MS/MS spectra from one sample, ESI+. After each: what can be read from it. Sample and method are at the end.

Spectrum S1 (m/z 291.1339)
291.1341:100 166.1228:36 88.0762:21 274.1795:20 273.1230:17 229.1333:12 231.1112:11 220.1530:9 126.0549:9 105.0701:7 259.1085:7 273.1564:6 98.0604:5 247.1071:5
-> Ion C15H19N2O4+, likely [M+H]+ of C15H18N2O4; structure open. Estimated probability 0.80. RT 1.7 min.
Peaks:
- m/z 291.1341 precursor
- m/z 273.1230 C15H17N2O3+ (H2O lost)
- m/z 259.1085 C14H15N2O3+ (CH4O lost)
- m/z 229.1333 C14H17N2O+ (CH2O3 lost)
- m/z 166.1228 C10H16NO+ (C5H3NO3 lost)
- m/z 126.0549 C6H8NO2+ (C9H11NO2 lost)
- m/z 105.0701 C8H9+ (C7H10N2O4 lost)
- m/z 98.0604 C5H8NO+ (C10H11NO3 lost)
- m/z 88.0762 C4H10NO+

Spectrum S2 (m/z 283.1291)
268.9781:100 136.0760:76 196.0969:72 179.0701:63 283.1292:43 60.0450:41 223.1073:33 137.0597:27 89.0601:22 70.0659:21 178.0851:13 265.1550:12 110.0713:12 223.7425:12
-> Ion C13H19N2O5+, likely [M+H]+ of C13H18N2O5; structure open. Estimated probability 0.94. RT 1.6 min.
Peaks:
- m/z 283.1292 precursor
- m/z 223.1073 C11H15N2O3+ (C2H4O2 lost)
- m/z 196.0969 C10H14NO3+ (C3H5NO2 lost)
- m/z 179.0701 C10H11O3+ (C3H8N2O2 lost)
- m/z 137.0597 C8H9O2+ (C5H10N2O3 lost)
- m/z 136.0760 C8H10NO+ (C5H9NO4 lost)
- m/z 89.0601 C4H9O2+ (C9H10N2O3 lost)
- m/z 70.0659 C4H8N+
- m/z 60.0450 C2H6NO+

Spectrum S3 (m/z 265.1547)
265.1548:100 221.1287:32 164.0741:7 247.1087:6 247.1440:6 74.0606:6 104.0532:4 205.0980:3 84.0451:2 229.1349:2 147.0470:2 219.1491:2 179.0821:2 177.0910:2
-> Ion C14H21N2O3+, likely [M+H]+ of C14H20N2O3; structure open. Estimated probability 0.76. RT 1.5 min.
Peaks:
- m/z 265.1548 precursor
- m/z 247.1440 C14H19N2O2+ (H2O lost)
- m/z 229.1349 C14H17N2O+ (2 H2O lost)
- m/z 221.1287 C12H17N2O2+ (C2H4O lost)
- m/z 219.1491 C13H19N2O+ (CH2O2 lost)
- m/z 205.0980 C11H13N2O2+ (C3H8O lost)
- m/z 179.0821 C9H11N2O2+ (C5H10O lost)
- m/z 177.0910 C11H13O2+ (C3H8N2O lost)
- m/z 84.0451 C4H6NO+ (C10H15NO2 lost)
- m/z 74.0606 C3H8NO+ (C11H13NO2 lost)

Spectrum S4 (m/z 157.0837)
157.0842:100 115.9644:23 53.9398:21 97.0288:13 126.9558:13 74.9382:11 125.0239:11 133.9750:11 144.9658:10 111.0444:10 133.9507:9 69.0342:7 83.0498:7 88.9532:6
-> By mass alone: 111.0444 C6H7O2+, 97.0288 C5H5O2+, 83.0498 C5H7O+. No confident formula. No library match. RT 1.7 min.

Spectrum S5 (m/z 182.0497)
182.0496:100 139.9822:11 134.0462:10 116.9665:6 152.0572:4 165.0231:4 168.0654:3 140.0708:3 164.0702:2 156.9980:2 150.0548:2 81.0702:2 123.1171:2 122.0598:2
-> Composition C6H8N5S+; not identified further. RT 1.7 min.

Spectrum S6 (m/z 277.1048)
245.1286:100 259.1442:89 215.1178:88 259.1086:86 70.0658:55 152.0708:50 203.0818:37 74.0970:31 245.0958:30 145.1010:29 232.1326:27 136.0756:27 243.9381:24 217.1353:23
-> By mass alone: 152.0708 C8H10NO2+, 136.0756 C8H10NO+, 74.0970 C4H12N+. No confident formula. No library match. RT 1.8 min.

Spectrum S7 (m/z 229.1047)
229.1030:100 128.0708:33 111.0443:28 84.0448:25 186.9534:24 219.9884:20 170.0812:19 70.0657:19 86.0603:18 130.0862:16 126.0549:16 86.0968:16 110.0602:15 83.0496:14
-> By mass alone: 170.0812 C8H12NO3+, 110.0602 C6H8NO+, 86.0968 C5H12N+, 86.0603 C4H8NO+, 84.0448 C4H6NO+, 70.0657 C4H8N+. No confident formula. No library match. RT 1.8 min.

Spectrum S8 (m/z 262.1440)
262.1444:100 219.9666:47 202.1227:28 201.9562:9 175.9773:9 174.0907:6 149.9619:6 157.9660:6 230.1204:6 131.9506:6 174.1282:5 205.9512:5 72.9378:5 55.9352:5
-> Best ion formula, uncertain: C15H20NO3+. RT 1.6 min.

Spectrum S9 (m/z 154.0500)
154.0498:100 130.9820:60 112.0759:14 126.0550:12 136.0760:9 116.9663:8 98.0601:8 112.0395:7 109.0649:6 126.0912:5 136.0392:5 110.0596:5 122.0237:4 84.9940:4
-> Ion C7H8NO3+, likely [M+H]+ of C7H7NO3; structure open. RT 1.5 min.

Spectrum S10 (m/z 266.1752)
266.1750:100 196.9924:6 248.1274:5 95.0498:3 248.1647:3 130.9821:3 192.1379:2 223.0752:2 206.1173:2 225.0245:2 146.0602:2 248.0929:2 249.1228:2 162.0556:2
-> Ion C15H24NO3+, likely [M+H]+ of C15H23NO3; structure open. RT 1.6 min.

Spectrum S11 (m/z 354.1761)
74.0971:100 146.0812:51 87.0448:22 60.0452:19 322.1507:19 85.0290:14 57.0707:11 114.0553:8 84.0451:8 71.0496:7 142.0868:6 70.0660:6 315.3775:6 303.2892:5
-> Losses from the precursor: CH4O to 322.1507. By mass alone: 146.0812 C6H12NO3+, 142.0868 C7H12NO2+, 114.0553 C5H8NO2+, 85.0290 C4H5O2+, 71.0496 C4H7O+. No confident formula. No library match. RT 1.5 min.

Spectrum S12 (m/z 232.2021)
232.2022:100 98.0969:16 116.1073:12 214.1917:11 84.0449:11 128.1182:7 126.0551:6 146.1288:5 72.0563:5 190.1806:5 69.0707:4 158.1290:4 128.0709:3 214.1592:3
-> Losses from the precursor: H2O to 214.1917. Candidate ion formulas, none certain: C11H26N3O2+, score 0.79. If right, neutral C11H25N3O2, [M+H]+. Under C11H26N3O2+: assigned ions: 214.1917 C11H24N3O+, 190.1806 C10H24NO2+, 158.1290 C7H16N3O+, 146.1288 C6H16N3O+, 128.1182 C6H14N3+, 126.0551 C6H8NO2+, 116.1073 C6H14NO+, 98.0969 C6H12N+, 84.0449 C4H6NO+, 69.0707 C5H9+. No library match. RT 1.7 min.

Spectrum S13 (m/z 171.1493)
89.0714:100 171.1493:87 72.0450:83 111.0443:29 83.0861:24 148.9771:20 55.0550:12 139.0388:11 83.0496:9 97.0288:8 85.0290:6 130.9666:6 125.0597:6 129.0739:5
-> Tentatively 3-Cyclohexyl-1,1-dimethylurea, CN(C)C(=O)NC1CCCCC1 (C9H18N2O, [M+H]+). Estimated probability 0.62. RT 1.8 min.
Candidates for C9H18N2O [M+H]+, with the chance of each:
- 0.62 3-Cyclohexyl-1,1-dimethylurea, CN(C)C(=O)NC1CCCCC1
- 0.38 none of these
Peaks:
- m/z 171.1493 precursor
- m/z 89.0714 C3H9N2O+ (C6H10 lost)
- m/z 83.0861 C6H11+ (C3H8N2O lost)
- m/z 83.0496 C5H7O+ (C4H12N2 lost)
- m/z 72.0450 C3H6NO+ (C6H13N lost)
- m/z 55.0550 C4H7+ (C5H12N2O lost)

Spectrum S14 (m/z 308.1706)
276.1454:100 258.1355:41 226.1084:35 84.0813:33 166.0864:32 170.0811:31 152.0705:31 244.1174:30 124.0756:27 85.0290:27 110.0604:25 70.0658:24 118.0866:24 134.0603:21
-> Losses from the precursor: CH4O to 276.1454. By mass alone: 118.0866 C5H12NO2+, 85.0290 C4H5O2+, 84.0813 C5H10N+. No confident formula. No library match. RT 1.7 min.

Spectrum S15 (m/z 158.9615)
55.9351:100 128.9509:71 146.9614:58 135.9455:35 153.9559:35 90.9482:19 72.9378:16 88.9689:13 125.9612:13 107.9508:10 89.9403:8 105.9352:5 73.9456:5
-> Likely inorganic or metal-containing ion. Estimated probability 0.80. RT 1.8 min.

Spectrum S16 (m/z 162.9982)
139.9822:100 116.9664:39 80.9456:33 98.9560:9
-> Likely inorganic or metal-containing ion. Estimated probability 0.80. RT 1.5 min.

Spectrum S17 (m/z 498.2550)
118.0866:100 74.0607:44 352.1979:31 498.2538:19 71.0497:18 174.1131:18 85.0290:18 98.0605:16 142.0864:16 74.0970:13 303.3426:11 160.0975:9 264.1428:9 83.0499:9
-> Losses from the precursor: C6H10O4 to 352.1979. By mass alone: 174.1131 C8H16NO3+, 160.0975 C7H14NO3+, 142.0864 C7H12NO2+, 118.0866 C5H12NO2+, 98.0605 C5H8NO+, 85.0290 C4H5O2+, 74.0970 C4H12N+, 71.0497 C4H7O+. No confident formula. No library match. RT 1.6 min.

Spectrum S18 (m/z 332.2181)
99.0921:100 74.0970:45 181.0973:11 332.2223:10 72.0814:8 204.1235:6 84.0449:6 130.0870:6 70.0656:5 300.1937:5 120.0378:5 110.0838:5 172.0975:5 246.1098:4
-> Best ion formula, uncertain: C15H30N3O5+. Estimated probability 0.69. RT 1.6 min.
Peaks:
- m/z 332.2223 precursor
- m/z 246.1098 C9H16N3O5+ (C6H14 lost)
- m/z 204.1235 C9H18NO4+ (C6H12N2O lost)
- m/z 181.0973 C9H13N2O2+ (C6H17NO3 lost)
- m/z 172.0975 C8H14NO3+ (C7H16N2O2 lost)
- m/z 130.0870 C6H12NO2+
- m/z 99.0921 C5H11N2+
- m/z 84.0449 C4H6NO+
- m/z 74.0970 C4H12N+
- m/z 72.0814 C4H10N+
- m/z 70.0656 C4H8N+

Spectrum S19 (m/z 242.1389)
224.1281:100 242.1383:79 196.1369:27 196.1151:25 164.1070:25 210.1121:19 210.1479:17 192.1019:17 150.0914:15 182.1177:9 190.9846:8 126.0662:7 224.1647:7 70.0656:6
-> Ion C12H20NO4+, likely [M+H]+ of C12H19NO4; structure open. Estimated probability 0.84. RT 1.5 min.
Peaks:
- m/z 242.1383 precursor
- m/z 224.1281 C12H18NO3+ (H2O lost)
- m/z 210.1121 C11H16NO3+ (CH4O lost)
- m/z 192.1019 C11H14NO2+ (CH6O2 lost)
- m/z 182.1177 C10H16NO2+ (C2H4O2 lost)
- m/z 164.1070 C10H14NO+ (C2H6O3 lost)
- m/z 150.0914 C9H12NO+ (C3H8O3 lost)
- m/z 70.0656 C4H8N+ (C8H12O4 lost)

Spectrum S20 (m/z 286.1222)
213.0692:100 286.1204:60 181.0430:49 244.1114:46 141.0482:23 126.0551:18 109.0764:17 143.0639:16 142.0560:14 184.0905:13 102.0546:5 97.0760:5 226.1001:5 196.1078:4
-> Losses from the precursor: C2H2O to 244.1114. Candidate ion formulas, none certain: C12H20N3O3S+, score 0.71. If right, neutral C12H19N3O3S, [M+H]+. Under C12H20N3O3S+: peaks explained: 244.1114 C10H18N3O2S+, 213.0692 C9H13N2O2S+, 196.1078 C9H14N3O2+, 184.0905 C8H14N3S+, 181.0430 C8H9N2OS+, 143.0639 C6H11N2S+, 141.0482 C6H9N2S+, 126.0551 C6H8NO2+, 109.0764 C6H9N2+, 102.0546 C4H8NO2+, 97.0760 C5H9N2+. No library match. RT 1.5 min.

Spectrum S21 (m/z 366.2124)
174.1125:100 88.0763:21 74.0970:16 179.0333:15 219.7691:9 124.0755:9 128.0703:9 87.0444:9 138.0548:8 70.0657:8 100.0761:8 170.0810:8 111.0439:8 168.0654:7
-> Ion C16H32NO8+, likely [M+H]+ of C16H31NO8; structure open. Estimated probability 0.79. RT 1.6 min.
Candidates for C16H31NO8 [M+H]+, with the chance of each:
- 0.38 COC1C(C)OC(OC2C(C)OC(O)C(O)C2N(C)C)C(OC)C1O
- 0.62 none of these
Peaks:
- m/z 179.0333 C9H7O4+ (C7H25NO4 lost)
- m/z 174.1125 C8H16NO3+ (C8H16O5 lost)
- m/z 170.0810 C8H12NO3+ (C8H20O5 lost)
- m/z 168.0654 C8H10NO3+ (C8H22O5 lost)
- m/z 138.0548 C7H8NO2+
- m/z 128.0703 C6H10NO2+
- m/z 124.0755 C7H10NO+
- m/z 111.0439 C6H7O2+
- m/z 100.0761 C5H10NO+
- m/z 88.0763 C4H10NO+
- m/z 87.0444 C4H7O2+
- m/z 74.0970 C4H12N+
- m/z 70.0657 C4H8N+

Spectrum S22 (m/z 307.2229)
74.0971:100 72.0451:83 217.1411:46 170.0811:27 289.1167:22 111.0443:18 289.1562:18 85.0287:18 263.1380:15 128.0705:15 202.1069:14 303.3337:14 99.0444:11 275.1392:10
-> By mass alone: 99.0444 C5H7O2+, 85.0287 C4H5O2+, 74.0971 C4H12N+. No confident formula. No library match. RT 1.7 min.

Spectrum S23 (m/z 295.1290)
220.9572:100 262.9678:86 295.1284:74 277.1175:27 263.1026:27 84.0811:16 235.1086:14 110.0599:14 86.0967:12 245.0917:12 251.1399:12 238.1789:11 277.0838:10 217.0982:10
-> Ion C14H19N2O5+, likely [M+H]+ of C14H18N2O5; structure open. RT 1.6 min.

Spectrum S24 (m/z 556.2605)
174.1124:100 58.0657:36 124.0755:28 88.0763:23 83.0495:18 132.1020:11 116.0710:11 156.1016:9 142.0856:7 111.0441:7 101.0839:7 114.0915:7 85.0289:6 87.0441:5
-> By mass alone: 174.1124 C8H16NO3+, 132.1020 C6H14NO2+, 116.0710 C5H10NO2+, 114.0915 C6H12NO+, 111.0441 C6H7O2+, 88.0763 C4H10NO+, 87.0441 C4H7O2+, 85.0289 C4H5O2+, 83.0495 C5H7O+, 58.0657 C3H8N+. No confident formula. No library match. RT 1.6 min.

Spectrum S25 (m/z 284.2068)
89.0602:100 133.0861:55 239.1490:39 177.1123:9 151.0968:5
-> Tentatively 3,6,9,12,15-Pentaoxaheptadecan-1-ol, CCOCCOCCOCCOCCOCCO (C12H26O6, [M+NH4]+). Likely class: Organooxygen compounds. Estimated probability 0.55. RT 1.8 min.
Candidates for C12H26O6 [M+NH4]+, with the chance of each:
- 0.55 3,6,9,12,15-Pentaoxaheptadecan-1-ol, CCOCCOCCOCCOCCOCCO
- 0.45 none of these
Peaks:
- m/z 239.1490 C10H23O6+ (C2H7N lost)
- m/z 151.0968 C6H15O4+ (C6H15NO2 lost)
- m/z 133.0861 C6H13O3+ (C6H17NO3 lost)
- m/z 89.0602 C4H9O2+ (C8H21NO4 lost)

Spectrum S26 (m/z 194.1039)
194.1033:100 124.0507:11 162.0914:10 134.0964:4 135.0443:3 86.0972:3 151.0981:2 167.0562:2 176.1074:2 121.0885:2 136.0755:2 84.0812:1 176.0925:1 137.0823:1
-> Ion C8H12N5O+, likely [M+H]+ of C8H11N5O; structure open. RT 1.7 min.

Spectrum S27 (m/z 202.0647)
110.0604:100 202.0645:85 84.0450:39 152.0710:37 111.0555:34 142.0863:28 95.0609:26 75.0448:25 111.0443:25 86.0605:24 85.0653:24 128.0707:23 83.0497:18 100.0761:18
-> Best ion formula, uncertain: C7H12N3O2S+. Estimated probability 0.75. RT 1.8 min.
Peaks:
- m/z 202.0645 precursor
- m/z 142.0863 C7H12NO2+ (N2S lost)
- m/z 128.0707 C6H10NO2+ (CH2N2S lost)
- m/z 111.0555 C5H7N2O+ (C2H5NOS lost)
- m/z 111.0443 C6H7O2+ (CH5N3S lost)
- m/z 110.0604 C6H8NO+ (CH4N2OS lost)
- m/z 100.0761 C5H10NO+ (C2H2N2OS lost)
- m/z 95.0609 C5H7N2+ (C2H5NO2S lost)
- m/z 86.0605 C4H8NO+ (C3H4N2OS lost)
- m/z 85.0653 C5H9O+ (C2H3N3OS lost)
- m/z 84.0450 C4H6NO+ (C3H6N2OS lost)
- m/z 83.0497 C5H7O+ (C2H5N3OS lost)
- m/z 75.0448 C3H7O2+ (C4H5N3S lost)

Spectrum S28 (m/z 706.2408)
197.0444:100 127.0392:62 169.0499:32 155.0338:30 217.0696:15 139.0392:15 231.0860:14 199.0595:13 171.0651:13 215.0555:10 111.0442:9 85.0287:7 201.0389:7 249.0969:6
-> Candidate ion formulas, none certain: C33H38F2N3O12+, score 0.81. If right, neutral C33H37F2N3O12, [M+H]+. Under C33H38F2N3O12+: fragments: 249.0969 C10H17O7+, 215.0555 C9H11O6+, 197.0444 C9H9O5+, 171.0651 C8H11O4+, 169.0499 C8H9O4+, 155.0338 C7H7O4+, 139.0392 C7H7O3+, 127.0392 C6H7O3+, 111.0442 C6H7O2+, 85.0287 C4H5O2+. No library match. RT 1.7 min.

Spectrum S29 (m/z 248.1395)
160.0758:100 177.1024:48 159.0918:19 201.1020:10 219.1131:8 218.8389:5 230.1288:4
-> Tentatively 3-amino-N-[2-(5-hydroxy-1H-indol-3-yl)ethyl]propanamide, NCCC(=O)NCCc1c[nH]c2ccc(O)cc12 (C13H17N3O2, [M+H]+). Estimated probability 0.69. RT 1.7 min.
Candidates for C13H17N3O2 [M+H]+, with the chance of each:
- 0.69 3-amino-N-[2-(5-hydroxy-1H-indol-3-yl)ethyl]propanamide, NCCC(=O)NCCc1c[nH]c2ccc(O)cc12
- 0.31 none of these
Peaks:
- m/z 230.1288 C13H16N3O+ (H2O lost)
- m/z 219.1131 C12H15N2O2+ (CH3N lost)
- m/z 201.1020 C12H13N2O+ (CH5NO lost)
- m/z 177.1024 C10H13N2O+ (C3H5NO lost)
- m/z 160.0758 C10H10NO+ (C3H8N2O lost)
- m/z 159.0918 C10H11N2+ (C3H7NO2 lost)

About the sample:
Source given for the study: environmental samples
Acquired on: Q Exactive HF
Preparation in this study: Seawater extracted on PPL solid phase cartridges; algal tissue extracts; LC-MS/MS on Q Exactive HF.
Water position: Benthos
Extract: PPL solid phase extraction
Setting: kelp forest site 1
Material: seawater dissolved organic matter
Data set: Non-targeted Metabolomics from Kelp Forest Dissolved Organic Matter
